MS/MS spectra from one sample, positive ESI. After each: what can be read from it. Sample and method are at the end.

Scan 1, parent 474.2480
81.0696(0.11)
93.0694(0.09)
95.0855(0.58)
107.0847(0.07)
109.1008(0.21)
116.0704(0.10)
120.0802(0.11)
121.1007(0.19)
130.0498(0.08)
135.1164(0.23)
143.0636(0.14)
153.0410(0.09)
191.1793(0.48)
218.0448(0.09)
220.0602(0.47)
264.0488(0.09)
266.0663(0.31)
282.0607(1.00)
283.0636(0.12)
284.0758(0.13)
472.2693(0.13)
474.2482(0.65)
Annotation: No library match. Formula candidates: C26H36NO7+ (88% of fragment height). Low-mass fragments fit 130.0498 C5H8NO3+, 116.0704 C5H10NO2+, 109.1008 C8H13+, 95.0855 C7H11+, 81.0696 C6H9+. Retention time: 10.8 min.

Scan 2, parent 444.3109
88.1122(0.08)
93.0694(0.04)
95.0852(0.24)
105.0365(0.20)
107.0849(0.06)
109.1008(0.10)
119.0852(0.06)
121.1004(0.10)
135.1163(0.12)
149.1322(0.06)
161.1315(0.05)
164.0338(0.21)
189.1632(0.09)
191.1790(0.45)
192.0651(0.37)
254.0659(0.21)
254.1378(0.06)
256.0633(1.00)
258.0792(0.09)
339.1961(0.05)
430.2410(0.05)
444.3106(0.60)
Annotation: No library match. Formula: undetermined. Low-mass fragments fit 149.1322 C11H17+, 119.0852 C9H11+, 109.1008 C8H13+, 95.0852 C7H11+, 88.1122 C5H14N+. Retention time: 10.6 min.

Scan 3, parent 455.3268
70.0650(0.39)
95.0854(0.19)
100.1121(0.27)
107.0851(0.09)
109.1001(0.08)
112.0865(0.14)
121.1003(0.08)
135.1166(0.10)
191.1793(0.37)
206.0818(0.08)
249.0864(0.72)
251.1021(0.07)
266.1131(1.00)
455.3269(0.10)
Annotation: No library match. Formula: undetermined. Low-mass fragments fit 107.0851 C8H11+, 100.1121 C6H14N+, 95.0854 C7H11+, 70.0650 C4H8N+. Retention time: 10.8 min.

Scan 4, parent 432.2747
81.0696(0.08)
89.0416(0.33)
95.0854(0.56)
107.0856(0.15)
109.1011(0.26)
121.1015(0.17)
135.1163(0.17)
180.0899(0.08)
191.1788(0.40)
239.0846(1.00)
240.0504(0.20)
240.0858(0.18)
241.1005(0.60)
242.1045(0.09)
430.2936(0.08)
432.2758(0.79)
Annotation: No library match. Formula: undetermined. Low-mass fragments fit 109.1011 C8H13+, 107.0856 C8H11+, 95.0854 C7H11+, 81.0696 C6H9+. Retention time: 11.5 min.

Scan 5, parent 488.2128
70.0651(0.14) (C4H8N+)
86.0057(0.13) (C3H4NS+)
120.0806(0.25) (C8H10N+)
155.0633(1.00)
156.0654(0.08)
191.1788(0.11)
488.2137(0.13) (C26H35ClN3O2S+ (precursor))
Annotation: Tentative composition C26H35ClN3O2S+. Retention time: 10.7 min.

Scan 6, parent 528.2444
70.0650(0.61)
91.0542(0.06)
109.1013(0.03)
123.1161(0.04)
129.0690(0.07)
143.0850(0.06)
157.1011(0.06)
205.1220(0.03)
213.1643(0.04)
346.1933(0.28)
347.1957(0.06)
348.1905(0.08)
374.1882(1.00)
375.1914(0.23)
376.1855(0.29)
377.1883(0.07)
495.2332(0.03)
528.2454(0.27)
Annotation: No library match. Formula: undetermined. Low-mass fragments fit 157.1011 C12H13+, 143.0850 C11H11+, 91.0542 C7H7+, 70.0650 C4H8N+. Retention time: 11.2 min.

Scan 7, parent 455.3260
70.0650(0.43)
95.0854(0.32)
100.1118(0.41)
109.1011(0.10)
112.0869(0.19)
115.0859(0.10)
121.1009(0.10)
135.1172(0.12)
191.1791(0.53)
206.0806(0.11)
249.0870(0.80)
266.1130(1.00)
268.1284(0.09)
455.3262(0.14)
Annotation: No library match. Formula: undetermined. Low-mass fragments fit 115.0859 C5H11N2O+, 109.1011 C8H13+, 100.1118 C6H14N+, 95.0854 C7H11+, 70.0650 C4H8N+. Retention time: 10.8 min.

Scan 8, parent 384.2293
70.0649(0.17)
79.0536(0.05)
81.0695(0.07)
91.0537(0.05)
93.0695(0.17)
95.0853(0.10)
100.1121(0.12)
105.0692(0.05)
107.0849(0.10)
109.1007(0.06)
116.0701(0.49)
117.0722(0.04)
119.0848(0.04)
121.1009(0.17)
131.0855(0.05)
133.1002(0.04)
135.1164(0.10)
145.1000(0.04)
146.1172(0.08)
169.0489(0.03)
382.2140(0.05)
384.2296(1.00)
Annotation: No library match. Formula candidates: C20H35NO4P+ (97% of fragment height); C22H30N3O3+ (97% of fragment height). Low-mass fragments fit 131.0855 C10H11+, 116.0701 C5H10NO2+, 109.1007 C8H13+, 100.1121 C6H14N+, 95.0853 C7H11+, 93.0695 C7H9+, 91.0537 C7H7+, 81.0695 C6H9+, 70.0649 C4H8N+. Retention time: 11.4 min.

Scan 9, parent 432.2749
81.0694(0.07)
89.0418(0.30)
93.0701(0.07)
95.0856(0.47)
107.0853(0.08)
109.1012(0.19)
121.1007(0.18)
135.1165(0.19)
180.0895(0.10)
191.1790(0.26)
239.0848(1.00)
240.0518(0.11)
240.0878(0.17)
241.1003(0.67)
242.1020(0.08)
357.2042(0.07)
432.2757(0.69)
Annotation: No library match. Formula: undetermined. Low-mass fragments fit 109.1012 C8H13+, 107.0853 C8H11+, 95.0856 C7H11+, 93.0701 C7H9+, 81.0694 C6H9+. Retention time: 11.6 min.

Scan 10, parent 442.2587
81.0704(0.04) (C6H9+)
88.1120(0.04) (C5H14N+)
93.0698(0.05) (C7H9+)
95.0852(0.39) (C7H11+)
105.0698(0.05) (C8H9+)
107.0854(0.07) (C8H11+)
109.1007(0.15) (C8H13+)
114.0545(0.04) (C5H8NO2+)
121.1009(0.09)
135.1168(0.15)
149.1324(0.05) (C11H17+)
191.1791(0.27)
206.0807(0.56) (C11H12NO3+)
207.0847(0.07)
222.0752(0.06) (C11H12NO4+)
250.0706(0.82) (C12H12NO5+)
251.0742(0.12)
252.0855(0.10) (C12H14NO5+)
254.0658(0.18)
256.0814(0.06)
440.3160(0.23)
442.2581(1.00) (C26H36NO5+ (precursor))
Annotation: Likely formula C26H35NO5 ([M+H]+, ion C26H36NO5+). Retention time: 11.6 min.
Candidates for C26H35NO5 [M+H]+, with the chance of each: CC1=CCCC2C1(C)CCC(C)C2(C)CC1=C(O)C(=O)C=C(N2CCCC2C(=O)O)C1=O (in silico) (19%) | something else (81%)

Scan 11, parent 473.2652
95.0852(0.25) (C7H11+)
107.0850(0.07) (C8H11+)
109.1010(0.12) (C8H13+)
116.0704(0.13) (C5H10NO2+)
120.0812(0.05) (C8H10N+)
121.1014(0.09)
135.1165(0.14)
143.0630(0.08)
164.0340(0.14) (C8H6NO3+)
166.0495(0.16) (C8H8NO3+)
178.0501(0.06) (C9H8NO3+)
180.0657(0.07) (C9H10NO3+)
191.1790(0.43)
192.1825(0.06)
281.0768(1.00) (C12H13N2O6+)
282.0786(0.14)
283.0921(0.15) (C12H15N2O6+)
473.2675(0.13) (C26H37N2O6+ (precursor))
Annotation: Likely formula C26H36N2O6 ([M+H]+, ion C26H37N2O6+). Retention time: 11.0 min.

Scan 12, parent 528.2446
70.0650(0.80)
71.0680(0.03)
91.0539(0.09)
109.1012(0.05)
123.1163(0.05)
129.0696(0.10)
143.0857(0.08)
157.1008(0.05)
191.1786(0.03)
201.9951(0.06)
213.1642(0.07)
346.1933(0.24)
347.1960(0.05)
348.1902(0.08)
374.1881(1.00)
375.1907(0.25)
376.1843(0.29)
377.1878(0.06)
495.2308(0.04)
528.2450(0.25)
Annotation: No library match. Formula: undetermined. Low-mass fragments fit 157.1008 C12H13+, 143.0857 C11H11+, 129.0696 C10H9+, 123.1163 C9H15+, 109.1012 C8H13+, 91.0539 C7H7+, 70.0650 C4H8N+. Retention time: 11.1 min.

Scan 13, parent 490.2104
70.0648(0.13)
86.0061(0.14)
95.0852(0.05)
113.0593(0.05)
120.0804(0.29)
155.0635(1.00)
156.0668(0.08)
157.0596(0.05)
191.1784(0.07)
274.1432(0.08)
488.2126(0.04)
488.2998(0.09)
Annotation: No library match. Formula: undetermined. Low-mass fragments fit 120.0804 C8H10N+, 70.0648 C4H8N+. Retention time: 10.6 min.

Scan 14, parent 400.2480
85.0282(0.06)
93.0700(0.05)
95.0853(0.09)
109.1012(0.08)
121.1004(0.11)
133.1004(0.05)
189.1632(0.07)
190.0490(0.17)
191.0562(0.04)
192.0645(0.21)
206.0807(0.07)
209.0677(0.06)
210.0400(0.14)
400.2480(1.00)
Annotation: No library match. Formula candidates: C17H39NO7P+ (100% of fragment height). Low-mass fragments fit 109.1012 C8H13+, 95.0853 C7H11+, 93.0700 C7H9+, 85.0282 C4H5O2+. Retention time: 11.6 min.

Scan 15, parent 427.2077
85.0282(0.02)
95.0852(0.02)
99.0438(0.66) (C5H7O2+)
100.0474(0.04)
237.0365(0.66) (C9H10NaO6+)
238.0401(0.06)
239.0848(0.03)
240.0684(0.01)
248.1460(0.02)
291.1891(0.08)
327.1656(0.20)
328.1691(0.04)
329.1621(0.07)
330.1664(0.01)
425.2018(0.30)
427.2077(1.00)
Annotation: Likely formula C23H32O6 ([M+Na]+, ion C23H32NaO6+). Another ion of the same compound would help confirm this. Retention time: 11.7 min.

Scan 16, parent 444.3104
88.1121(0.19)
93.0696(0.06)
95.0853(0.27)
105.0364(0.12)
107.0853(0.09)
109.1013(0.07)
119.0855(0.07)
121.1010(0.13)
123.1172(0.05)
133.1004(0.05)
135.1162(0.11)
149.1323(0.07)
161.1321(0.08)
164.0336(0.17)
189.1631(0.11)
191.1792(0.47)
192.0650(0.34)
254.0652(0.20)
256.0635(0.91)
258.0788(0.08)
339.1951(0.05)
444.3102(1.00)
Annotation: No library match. Formula: undetermined. Low-mass fragments fit 161.1321 C12H17+, 149.1323 C11H17+, 123.1172 C9H15+, 119.0855 C9H11+, 109.1013 C8H13+, 107.0853 C8H11+, 95.0853 C7H11+, 93.0696 C7H9+, 88.1121 C5H14N+. Retention time: 10.7 min.

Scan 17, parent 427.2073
95.0862(0.02)
99.0439(0.90) (C5H7O2+)
100.0472(0.06)
237.0366(0.59) (C9H10NaO6+)
238.0402(0.06)
239.0852(0.03)
241.1001(0.02)
248.1462(0.04)
291.1888(0.12)
292.1925(0.02)
327.1651(0.29)
328.1681(0.05)
329.1622(0.11)
330.1656(0.02)
425.2021(0.42)
427.2076(1.00)
Annotation: Likely formula C23H32O6 ([M+Na]+, ion C23H32NaO6+). Another ion of the same compound would help confirm this. Retention time: 11.7 min.

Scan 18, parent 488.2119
70.0650(0.10) (C4H8N+)
86.0065(0.11) (C3H4NS+)
120.0804(0.28) (C8H10N+)
123.1166(0.04) (C9H15+)
155.0633(1.00)
156.0661(0.07)
191.1791(0.08)
488.2117(0.12) (C26H35ClN3O2S+ (precursor))
Annotation: Tentative composition C26H35ClN3O2S+. Retention time: 10.7 min.

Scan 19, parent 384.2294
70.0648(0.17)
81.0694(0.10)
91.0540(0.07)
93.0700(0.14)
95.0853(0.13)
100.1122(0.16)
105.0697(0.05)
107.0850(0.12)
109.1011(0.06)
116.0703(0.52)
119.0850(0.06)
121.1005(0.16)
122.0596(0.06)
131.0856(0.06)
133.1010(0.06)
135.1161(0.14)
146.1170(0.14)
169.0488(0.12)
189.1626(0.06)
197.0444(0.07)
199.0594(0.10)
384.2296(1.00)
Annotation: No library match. Formula: undetermined. Low-mass fragments fit 133.1010 C10H13+, 131.0856 C10H11+, 119.0850 C9H11+, 116.0703 C5H10NO2+, 109.1011 C8H13+, 105.0697 C8H9+, 100.1122 C6H14N+, 95.0853 C7H11+, 93.0700 C7H9+, 91.0540 C7H7+, 70.0648 C4H8N+. Retention time: 11.4 min.

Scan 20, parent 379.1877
122.0592(0.07)
123.1168(0.05) (C9H15+)
189.0151(0.36) (C8H6NaO4+)
190.0180(0.05)
379.1877(1.00) (C22H28NaO4+ (precursor))
Annotation: Likely formula C22H28O4 ([M+Na]+, ion C22H28NaO4+). Another ion of the same compound would help confirm this. Retention time: 11.2 min.

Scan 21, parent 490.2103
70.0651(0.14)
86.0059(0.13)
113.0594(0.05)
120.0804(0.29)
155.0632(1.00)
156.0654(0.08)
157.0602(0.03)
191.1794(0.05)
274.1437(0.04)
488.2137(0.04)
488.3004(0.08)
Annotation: Tentative composition C26H35ClN3O2S+. What was isolated is the M+2 isotope of that ion. Retention time: 10.7 min.

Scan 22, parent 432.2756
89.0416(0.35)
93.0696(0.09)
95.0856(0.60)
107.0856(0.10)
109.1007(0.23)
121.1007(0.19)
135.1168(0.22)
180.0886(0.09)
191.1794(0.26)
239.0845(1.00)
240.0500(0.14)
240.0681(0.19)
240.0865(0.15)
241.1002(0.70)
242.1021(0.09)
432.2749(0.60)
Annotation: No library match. Formula: undetermined. Low-mass fragments fit 109.1007 C8H13+, 107.0856 C8H11+, 95.0856 C7H11+, 93.0696 C7H9+. Retention time: 11.7 min.

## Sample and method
Species: Dactylospongia (sponge)
Study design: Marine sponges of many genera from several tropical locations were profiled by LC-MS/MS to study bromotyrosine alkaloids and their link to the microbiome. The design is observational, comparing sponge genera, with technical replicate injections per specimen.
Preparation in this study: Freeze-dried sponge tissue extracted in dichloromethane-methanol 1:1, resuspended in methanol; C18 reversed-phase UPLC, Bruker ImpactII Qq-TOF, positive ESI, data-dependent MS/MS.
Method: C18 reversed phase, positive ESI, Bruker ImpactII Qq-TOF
Extract: dichloromethane-methanol (1:1)
Material: frozen sponge tissue
Setting: Solomon Islands
Project: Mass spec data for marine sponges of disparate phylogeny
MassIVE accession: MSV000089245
